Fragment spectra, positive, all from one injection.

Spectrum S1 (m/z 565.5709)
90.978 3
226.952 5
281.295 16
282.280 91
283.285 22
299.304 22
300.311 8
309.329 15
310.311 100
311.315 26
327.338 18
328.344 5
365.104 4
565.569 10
Tentatively N-[2-(hexadecanoylamino)ethyl]octadecanamide, CCCCCCCCCCCCCCCCCC(=O)NCCNC(=O)CCCCCCCCCCCCCCC or a related isomer (C36H72N2O2, [M+H]+). Likely class: Fatty Acyls. It comes off at 786 s.
Peak formulas, by exact mass: 565.569 = precursor; 327.338 = C20H43N2O+; 310.311 = C20H40NO+; 282.280 = C18H36NO+; 281.295 = C18H37N2+
Structure candidates for C36H72N2O2 [M+H]+, most likely first: N-[2-(hexadecanoylamino)ethyl]octadecanamide, CCCCCCCCCCCCCCCCCC(=O)NCCNC(=O)CCCCCCCCCCCCCCC 0.64; not listed 0.36

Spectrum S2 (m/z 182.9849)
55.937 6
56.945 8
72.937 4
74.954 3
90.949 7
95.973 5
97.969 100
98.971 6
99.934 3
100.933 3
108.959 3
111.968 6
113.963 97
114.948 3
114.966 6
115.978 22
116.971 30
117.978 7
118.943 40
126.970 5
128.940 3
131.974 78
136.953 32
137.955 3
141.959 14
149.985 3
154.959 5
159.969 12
Likely inorganic or metal-containing ion. It comes off at 808 s.

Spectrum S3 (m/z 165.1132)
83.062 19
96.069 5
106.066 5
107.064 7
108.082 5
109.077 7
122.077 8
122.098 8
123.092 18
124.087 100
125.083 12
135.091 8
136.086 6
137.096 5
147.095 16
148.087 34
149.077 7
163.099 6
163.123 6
Ion formula probably C8H13N4+. It comes off at 787 s.
Peak formulas, by exact mass: 148.087 = C8H10N3+ loss of NH3; 136.086 = C7H10N3+ loss of CH3N; 125.083 = C5H9N4+ loss of C3H4; 124.087 = C6H10N3+ loss of C2H3N; 123.092 = C7H11N2+ loss of CH2N2; 108.082 = C7H10N+ loss of CH3N3; 106.066 = C7H8N+ loss of CH5N3

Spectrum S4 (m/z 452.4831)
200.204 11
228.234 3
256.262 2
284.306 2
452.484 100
Ion formula probably C30H62NO+. It comes off at 732 s.

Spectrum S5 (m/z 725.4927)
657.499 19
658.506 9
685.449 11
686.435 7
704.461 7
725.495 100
Ion formula probably C39H73NaO8P+. The selected precursor is its M+2 isotope peak. It comes off at 759 s.

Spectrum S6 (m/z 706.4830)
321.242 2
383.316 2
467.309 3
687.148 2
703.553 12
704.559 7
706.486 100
Ion formula probably C37H71NO9P+. The selected precursor is its M+2 isotope peak. It comes off at 740 s.

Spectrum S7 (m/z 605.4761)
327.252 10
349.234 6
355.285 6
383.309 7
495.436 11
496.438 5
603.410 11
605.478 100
The ion is C35H66NaO6+. A better scan would help confirm this. It comes off at 753 s.

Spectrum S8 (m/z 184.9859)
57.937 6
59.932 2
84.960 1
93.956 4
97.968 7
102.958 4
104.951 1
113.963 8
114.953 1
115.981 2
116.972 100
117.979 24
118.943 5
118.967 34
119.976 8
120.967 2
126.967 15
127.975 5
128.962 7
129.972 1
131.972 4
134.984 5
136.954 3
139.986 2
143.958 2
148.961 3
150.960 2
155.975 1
Likely inorganic or metal-containing ion. It comes off at 794 s.

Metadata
Source given for the study: food metagenome
Mass spectrometer: maXis
Sample: food category: food_source_plant; setting: solid material, frozen; extract: ethanol-water (19:1); method: C18 reverse phase UHPLC, ESI positive, Bruker maXis impact HD; material: Breakfast_pastry_NFS
Study: GFOP - Food - Beverage - Data set 1
